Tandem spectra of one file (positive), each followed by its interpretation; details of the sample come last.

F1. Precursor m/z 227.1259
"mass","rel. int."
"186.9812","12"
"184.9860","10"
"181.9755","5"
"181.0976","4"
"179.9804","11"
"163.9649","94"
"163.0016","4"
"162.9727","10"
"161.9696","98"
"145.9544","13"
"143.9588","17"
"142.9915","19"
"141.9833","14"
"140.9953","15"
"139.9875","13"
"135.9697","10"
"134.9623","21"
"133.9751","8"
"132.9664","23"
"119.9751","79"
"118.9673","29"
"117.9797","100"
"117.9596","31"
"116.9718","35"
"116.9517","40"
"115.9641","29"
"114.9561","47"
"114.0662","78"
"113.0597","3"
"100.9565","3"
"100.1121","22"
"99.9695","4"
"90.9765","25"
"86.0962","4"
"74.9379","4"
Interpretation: Likely inorganic or metal-containing ion. Estimated probability 0.80. tR 538 s.

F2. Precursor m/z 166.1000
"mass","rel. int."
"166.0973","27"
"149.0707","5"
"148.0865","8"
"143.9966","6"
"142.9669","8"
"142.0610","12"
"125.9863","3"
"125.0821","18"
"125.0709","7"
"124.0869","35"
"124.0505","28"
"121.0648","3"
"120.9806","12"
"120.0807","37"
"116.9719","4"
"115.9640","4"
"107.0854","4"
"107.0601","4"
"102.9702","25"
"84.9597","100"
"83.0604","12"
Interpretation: Likely formula C8H11N3O ([M+H]+, ion C8H12N3O+). tR 457 s.

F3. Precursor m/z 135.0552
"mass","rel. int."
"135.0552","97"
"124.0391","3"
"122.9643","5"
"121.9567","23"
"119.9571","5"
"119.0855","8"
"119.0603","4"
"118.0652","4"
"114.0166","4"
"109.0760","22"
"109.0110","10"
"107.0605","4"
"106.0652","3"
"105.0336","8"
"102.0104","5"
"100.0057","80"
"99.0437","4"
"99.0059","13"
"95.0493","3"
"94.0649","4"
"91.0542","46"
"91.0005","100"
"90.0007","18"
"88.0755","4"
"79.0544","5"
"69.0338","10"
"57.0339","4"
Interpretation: Ion formula probably C7H7N2O+. Another ion of the same compound would help confirm this. tR 499 s.

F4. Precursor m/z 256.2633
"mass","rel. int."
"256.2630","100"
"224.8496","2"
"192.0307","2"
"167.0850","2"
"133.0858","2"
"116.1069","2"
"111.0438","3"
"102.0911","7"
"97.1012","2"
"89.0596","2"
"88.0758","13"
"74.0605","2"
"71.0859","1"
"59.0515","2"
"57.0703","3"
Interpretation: Likely Palmitamide, CCCCCCCCCCCCCCCC(N)=O or a close isomer (C16H33NO, [M+H]+). Class: Fatty Acyls. Estimated probability 0.85. tR 452 s.
Candidates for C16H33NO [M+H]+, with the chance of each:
  Palmitamide, CCCCCCCCCCCCCCCC(N)=O, p=0.85
  not listed, p=0.15
Peaks:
  57.0703 C4H9+ (loss of C12H25NO)
  71.0859 C5H11+ (loss of C11H23NO)
  74.0605 C3H8NO+ (loss of C13H26)
  88.0758 C4H10NO+ (loss of C12H24)
  97.1012 C7H13+ (loss of C9H21NO)
  102.0911 C5H12NO+ (loss of C11H22)
  116.1069 C6H14NO+ (loss of C10H20)
  256.2630 C16H34NO+ precursor

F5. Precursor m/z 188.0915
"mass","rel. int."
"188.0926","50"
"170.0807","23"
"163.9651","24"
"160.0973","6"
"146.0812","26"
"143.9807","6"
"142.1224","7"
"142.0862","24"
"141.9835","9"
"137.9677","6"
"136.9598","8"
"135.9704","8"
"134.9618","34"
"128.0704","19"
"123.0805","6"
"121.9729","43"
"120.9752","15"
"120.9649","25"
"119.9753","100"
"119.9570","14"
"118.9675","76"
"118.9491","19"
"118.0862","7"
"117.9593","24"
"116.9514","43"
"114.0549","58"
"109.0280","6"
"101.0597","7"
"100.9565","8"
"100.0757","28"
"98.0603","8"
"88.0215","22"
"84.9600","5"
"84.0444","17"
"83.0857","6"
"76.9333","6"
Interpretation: Ion formula probably C8H14NO4+. Much of the strong signal is not assigned to this ion. tR 452 s.

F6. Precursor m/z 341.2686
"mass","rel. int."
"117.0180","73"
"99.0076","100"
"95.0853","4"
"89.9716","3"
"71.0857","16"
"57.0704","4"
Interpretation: [M+H]+ of C20H36O4, probably Bis(2-ethylhexyl), CCCCC(CC)COC(=O)C=CC(=O)OCC(CC)CCCC. Class: Fatty Acyls. Estimated probability 0.80. tR 507 s.
Candidates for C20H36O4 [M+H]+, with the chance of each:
  Bis(2-ethylhexyl), CCCCC(CC)COC(=O)C=CC(=O)OCC(CC)CCCC, p=0.80
  not listed, p=0.20
Peaks:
  57.0704 C4H9+ (piece *CCCC)
  71.0857 C5H11+
  99.0076 C4H3O3+
  117.0180 C4H5O4+

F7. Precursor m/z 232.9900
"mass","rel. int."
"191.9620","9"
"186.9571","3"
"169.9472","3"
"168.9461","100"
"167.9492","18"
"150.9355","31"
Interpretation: Likely inorganic or metal-containing ion. Estimated probability 0.80. tR 452 s.

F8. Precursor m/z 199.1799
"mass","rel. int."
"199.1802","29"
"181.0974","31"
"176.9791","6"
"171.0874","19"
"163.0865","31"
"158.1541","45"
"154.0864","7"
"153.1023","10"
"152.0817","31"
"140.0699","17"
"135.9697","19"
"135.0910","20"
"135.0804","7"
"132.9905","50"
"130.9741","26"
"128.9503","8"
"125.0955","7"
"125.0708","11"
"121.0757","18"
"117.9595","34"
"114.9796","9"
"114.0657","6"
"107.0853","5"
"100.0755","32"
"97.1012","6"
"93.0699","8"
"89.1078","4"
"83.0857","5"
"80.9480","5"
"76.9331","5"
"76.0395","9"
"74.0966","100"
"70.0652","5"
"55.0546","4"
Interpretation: Ion formula probably C11H23N2O+. This scan alone may not settle the call. Much of the strong signal is not assigned to this ion. tR 526 s.

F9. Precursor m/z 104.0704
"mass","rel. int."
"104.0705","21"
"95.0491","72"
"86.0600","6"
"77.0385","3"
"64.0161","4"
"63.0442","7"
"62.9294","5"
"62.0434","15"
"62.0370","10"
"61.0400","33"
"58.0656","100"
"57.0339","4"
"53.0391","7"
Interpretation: Likely formula C4H9NO2 ([M+H]+, ion C4H10NO2+). tR 539 s.

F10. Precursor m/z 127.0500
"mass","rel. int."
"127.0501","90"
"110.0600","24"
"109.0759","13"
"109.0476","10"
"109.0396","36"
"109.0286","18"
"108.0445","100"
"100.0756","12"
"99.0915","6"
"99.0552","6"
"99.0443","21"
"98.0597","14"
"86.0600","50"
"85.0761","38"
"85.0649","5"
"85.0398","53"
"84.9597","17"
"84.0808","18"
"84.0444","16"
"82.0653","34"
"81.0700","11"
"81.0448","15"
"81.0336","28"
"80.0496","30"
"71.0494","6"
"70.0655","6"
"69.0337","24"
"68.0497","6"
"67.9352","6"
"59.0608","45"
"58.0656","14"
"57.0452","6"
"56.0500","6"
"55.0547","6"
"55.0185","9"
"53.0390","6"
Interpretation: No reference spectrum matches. Formula: undetermined. Precursor loses H2O to 109.0396, C2H2O to 85.0398, HNCO to 84.0444, CH2O2 to 81.0448. Small ions: 109.0396 C5H5N2O+, 99.0552 C4H7N2O+, 99.0443 C5H7O2+, 85.0398 C3H5N2O+, 84.0444 C4H6NO+, 81.0448 C4H5N2+, 81.0336 C5H5O+, 80.0496 C5H6N+, 71.0494 C4H7O+, 69.0337 C4H5O+, 68.0497 C4H6N+, 59.0608 C2H7N2+, 58.0656 C3H8N+, 57.0452 C2H5N2+, 56.0500 C3H6N+, 55.0547 C4H7+, 55.0185 C3H3O+, 53.0390 C4H5+. Commonly read as 84.0444 (glutamate or glutamine fragment), though other structures fit. tR 477 s.

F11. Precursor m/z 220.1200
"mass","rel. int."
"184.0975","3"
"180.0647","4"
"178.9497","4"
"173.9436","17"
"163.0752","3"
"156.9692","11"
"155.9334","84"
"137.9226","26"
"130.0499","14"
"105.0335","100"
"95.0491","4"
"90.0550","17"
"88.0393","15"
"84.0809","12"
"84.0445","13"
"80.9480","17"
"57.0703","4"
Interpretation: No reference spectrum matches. Formula: undetermined. Small ions: 84.0809 C5H10N+, 84.0445 C4H6NO+. tR 501 s.

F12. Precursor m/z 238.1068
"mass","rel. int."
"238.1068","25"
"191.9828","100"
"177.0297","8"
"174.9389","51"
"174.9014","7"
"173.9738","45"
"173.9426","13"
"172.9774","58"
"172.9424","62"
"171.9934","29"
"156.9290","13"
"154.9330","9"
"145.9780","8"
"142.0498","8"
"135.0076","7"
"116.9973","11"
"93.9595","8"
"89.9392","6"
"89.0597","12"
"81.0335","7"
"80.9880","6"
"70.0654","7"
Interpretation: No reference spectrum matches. Formula: undetermined. Small ions: 142.0498 C6H8NO3+, 89.0597 C4H9O2+, 81.0335 C5H5O+, 70.0654 C4H8N+. tR 480 s.

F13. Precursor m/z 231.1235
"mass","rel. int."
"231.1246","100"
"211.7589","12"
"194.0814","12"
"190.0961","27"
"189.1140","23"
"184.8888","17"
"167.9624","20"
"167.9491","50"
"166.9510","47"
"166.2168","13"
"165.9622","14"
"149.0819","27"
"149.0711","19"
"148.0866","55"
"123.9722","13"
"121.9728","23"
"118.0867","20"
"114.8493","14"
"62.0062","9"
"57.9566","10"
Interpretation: The ion is C12H15N4O+. This scan alone may not settle the call. tR 543 s.

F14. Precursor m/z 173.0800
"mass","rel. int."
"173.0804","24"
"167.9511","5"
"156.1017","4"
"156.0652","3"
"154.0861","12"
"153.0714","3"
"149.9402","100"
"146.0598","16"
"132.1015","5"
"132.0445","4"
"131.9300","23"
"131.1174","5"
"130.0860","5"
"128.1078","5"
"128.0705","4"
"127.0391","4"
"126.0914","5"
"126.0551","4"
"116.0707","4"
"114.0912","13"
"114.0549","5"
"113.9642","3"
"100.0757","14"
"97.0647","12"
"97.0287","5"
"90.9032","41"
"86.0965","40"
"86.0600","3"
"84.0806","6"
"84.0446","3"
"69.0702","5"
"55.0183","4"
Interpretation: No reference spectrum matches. Formula: undetermined. Small ions: 100.0757 C5H10NO+, 97.0647 C6H9O+. tR 507 s.

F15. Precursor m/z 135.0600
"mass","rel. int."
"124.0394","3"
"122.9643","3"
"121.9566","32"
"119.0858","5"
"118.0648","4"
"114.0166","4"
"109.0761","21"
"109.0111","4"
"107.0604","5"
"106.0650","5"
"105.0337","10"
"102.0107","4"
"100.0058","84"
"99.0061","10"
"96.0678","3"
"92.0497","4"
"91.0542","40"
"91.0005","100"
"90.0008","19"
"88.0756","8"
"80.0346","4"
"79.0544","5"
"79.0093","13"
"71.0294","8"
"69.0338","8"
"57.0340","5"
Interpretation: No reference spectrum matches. Formula: undetermined. Small ions: 88.0756 C4H10NO+. tR 466 s.

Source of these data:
Sample origin: Homo sapiens
Instrument: Q Exactive
Preparation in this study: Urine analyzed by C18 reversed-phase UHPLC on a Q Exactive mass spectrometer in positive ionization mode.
Material: urine
Clinical group: healthy
Method: C18 RP-UHPLC positive mode, Q Exactive
Title: SEED Grants - - Urine
